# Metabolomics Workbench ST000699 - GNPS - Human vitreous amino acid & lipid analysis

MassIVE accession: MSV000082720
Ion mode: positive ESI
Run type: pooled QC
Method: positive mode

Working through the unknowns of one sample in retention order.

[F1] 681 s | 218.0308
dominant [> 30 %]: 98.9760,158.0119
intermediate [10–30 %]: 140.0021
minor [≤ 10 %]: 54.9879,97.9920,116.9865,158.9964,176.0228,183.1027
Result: Likely calcium adduct ion: CaC6H12NO5+.

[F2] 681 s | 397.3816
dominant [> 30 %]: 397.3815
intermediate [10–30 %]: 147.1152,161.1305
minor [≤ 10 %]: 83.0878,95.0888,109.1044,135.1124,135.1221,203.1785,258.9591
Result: Ion formula probably C29H49+.

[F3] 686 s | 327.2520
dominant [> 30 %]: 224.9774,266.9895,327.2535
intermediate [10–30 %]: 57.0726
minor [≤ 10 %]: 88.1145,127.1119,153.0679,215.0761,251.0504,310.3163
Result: Ion formula probably C19H35O4+. This spectrum alone may not be enough to confirm it. Some main peaks are unassigned, so the spectrum may be mixed.
